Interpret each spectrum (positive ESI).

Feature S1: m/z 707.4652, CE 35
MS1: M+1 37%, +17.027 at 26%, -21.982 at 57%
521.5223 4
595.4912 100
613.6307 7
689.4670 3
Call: Tentative composition C38H69NaO8P+. Another ion of the same compound would help confirm this. Retention 41.1 min.

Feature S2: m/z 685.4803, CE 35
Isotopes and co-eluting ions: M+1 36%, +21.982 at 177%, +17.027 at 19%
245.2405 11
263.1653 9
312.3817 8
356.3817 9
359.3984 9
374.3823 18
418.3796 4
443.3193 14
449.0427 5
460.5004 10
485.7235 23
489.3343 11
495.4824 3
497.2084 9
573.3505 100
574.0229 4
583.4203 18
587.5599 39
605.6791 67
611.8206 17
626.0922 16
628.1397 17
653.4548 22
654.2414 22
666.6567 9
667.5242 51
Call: Tentative composition C38H70O8P+. A better scan would help confirm this. Much of the strong signal is not assigned to this ion. Retention 41.1 min.

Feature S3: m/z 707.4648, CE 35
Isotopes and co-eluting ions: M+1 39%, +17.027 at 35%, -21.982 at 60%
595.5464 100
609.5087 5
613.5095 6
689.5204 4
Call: Tentative composition C38H69NaO8P+. Another ion of the same compound would help confirm this. Much of the strong signal is not assigned to this ion. Retention 41.3 min.

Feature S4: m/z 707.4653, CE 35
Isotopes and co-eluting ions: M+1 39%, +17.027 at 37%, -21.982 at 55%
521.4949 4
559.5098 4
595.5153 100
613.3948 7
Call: Tentative composition C38H69NaO8P+. Another ion of the same compound would help confirm this. Much of the strong signal is not assigned to this ion. Retention 41.0 min.

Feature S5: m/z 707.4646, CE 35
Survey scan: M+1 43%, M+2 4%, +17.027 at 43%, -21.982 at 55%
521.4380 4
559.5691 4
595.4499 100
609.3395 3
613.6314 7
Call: Tentatively the lipid PA 35:3 (C38H69O8P, [M+Na]+). Another ion of the same compound would help confirm this. Retention 41.2 min.

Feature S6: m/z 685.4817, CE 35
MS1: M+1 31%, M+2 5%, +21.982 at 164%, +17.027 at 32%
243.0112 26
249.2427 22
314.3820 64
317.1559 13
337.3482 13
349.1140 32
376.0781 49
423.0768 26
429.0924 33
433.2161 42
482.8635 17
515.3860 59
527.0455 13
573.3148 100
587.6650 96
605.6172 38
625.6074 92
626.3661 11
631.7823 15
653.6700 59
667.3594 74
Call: Tentative composition C38H70O8P+. A better scan would help confirm this. Much of the strong signal is not assigned to this ion. Retention 41.1 min.

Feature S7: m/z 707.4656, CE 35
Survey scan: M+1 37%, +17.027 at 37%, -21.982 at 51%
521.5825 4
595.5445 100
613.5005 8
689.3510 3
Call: Tentative composition C38H69NaO8P+. Another ion of the same compound would help confirm this. Much of the strong signal is not assigned to this ion. Retention 41.3 min.

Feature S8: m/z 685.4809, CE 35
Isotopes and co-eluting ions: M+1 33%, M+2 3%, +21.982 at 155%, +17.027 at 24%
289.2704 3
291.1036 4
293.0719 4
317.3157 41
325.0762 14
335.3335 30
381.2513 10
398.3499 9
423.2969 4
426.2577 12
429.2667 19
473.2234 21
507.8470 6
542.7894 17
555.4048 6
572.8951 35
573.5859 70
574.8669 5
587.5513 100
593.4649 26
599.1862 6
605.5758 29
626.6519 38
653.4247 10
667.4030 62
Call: Tentative composition C38H70O8P+. A better scan would help confirm this. Much of the strong signal is not assigned to this ion. Retention 41.2 min.

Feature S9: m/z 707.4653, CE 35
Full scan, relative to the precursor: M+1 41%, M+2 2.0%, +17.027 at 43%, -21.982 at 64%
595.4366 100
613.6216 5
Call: Tentatively the lipid PA 35:3 (C38H69O8P, [M+Na]+). Another ion of the same compound would help confirm this. Retention 41.2 min.

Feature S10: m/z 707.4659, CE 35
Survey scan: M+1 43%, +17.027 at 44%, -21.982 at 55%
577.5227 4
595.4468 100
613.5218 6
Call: Tentatively the lipid PA 35:3 (C38H69O8P, [M+Na]+). Another ion of the same compound would help confirm this. Retention 41.3 min.

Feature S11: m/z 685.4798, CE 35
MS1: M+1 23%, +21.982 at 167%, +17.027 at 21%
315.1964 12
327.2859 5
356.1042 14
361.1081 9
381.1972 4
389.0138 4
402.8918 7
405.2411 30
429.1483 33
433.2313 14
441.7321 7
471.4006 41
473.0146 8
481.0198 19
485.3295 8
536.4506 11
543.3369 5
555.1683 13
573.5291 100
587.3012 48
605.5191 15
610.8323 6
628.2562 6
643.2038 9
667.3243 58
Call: Tentative composition C38H70O8P+. A better scan would help confirm this. Much of the strong signal is not assigned to this ion. Retention 41.3 min.

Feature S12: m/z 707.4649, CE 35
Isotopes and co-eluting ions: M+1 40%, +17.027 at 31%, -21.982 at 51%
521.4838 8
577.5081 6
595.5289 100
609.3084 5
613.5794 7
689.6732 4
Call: Tentative composition C38H69NaO8P+. Another ion of the same compound would help confirm this. Much of the strong signal is not assigned to this ion. Retention 41.2 min.

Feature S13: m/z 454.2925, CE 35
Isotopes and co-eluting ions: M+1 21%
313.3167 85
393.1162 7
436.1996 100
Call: Tentative composition C21H45NO7P+. A better scan would help confirm this. Much of the strong signal is not assigned to this ion. Retention 41.3 min.

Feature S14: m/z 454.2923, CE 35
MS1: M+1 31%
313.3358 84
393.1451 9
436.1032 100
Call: Tentative composition C21H45NO7P+. A better scan would help confirm this. Much of the strong signal is not assigned to this ion. Retention 41.3 min.

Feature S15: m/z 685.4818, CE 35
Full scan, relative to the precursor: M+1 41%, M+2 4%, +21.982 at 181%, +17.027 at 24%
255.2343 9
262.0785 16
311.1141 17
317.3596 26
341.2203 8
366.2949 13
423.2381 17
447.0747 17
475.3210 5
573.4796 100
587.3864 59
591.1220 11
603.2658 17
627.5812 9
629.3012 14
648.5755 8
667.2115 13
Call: Tentatively the lipid PA 35:3 (C38H69O8P, [M+H]+). A better scan would help confirm this. Retention 41.1 min.
Assigned peaks: 587.3864: C35H56O5P+ (loss of C3H14O3) | 475.3210: C25H48O6P+ | 255.2343: C16H31O2+

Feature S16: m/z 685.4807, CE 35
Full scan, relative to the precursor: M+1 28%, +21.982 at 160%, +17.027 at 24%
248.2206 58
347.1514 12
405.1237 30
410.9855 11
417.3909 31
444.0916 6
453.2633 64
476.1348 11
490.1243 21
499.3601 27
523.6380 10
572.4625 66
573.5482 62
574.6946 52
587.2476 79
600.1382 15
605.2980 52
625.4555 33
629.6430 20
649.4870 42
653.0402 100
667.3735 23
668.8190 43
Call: Tentative composition C38H70O8P+. A better scan would help confirm this. Much of the strong signal is not assigned to this ion. Retention 41.1 min.

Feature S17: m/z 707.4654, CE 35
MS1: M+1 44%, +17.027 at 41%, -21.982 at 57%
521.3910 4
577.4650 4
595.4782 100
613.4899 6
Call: Tentative composition C38H69NaO8P+. Another ion of the same compound would help confirm this. Retention 41.3 min.

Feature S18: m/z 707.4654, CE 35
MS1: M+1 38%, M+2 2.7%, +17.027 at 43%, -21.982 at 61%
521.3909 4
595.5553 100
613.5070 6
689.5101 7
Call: Tentative composition C38H69NaO8P+. Another ion of the same compound would help confirm this. Much of the strong signal is not assigned to this ion. Retention 41.1 min.

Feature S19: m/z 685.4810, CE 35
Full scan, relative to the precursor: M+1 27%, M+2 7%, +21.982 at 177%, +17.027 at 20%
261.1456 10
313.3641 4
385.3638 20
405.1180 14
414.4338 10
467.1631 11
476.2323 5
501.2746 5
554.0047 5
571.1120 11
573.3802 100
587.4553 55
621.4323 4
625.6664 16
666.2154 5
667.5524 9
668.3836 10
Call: Tentative composition C38H70O8P+. A better scan would help confirm this. Much of the strong signal is not assigned to this ion. Retention 41.0 min.

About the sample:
Source given for the study: Brassica oleracea var. capitata
Acquired on: LTQ-FT (Thermo Fisher Scientific)
Sample metadata: organism: Brassica oleracea var. capitata; tissue: leaf; cultivar: Kinkei201gou
Study: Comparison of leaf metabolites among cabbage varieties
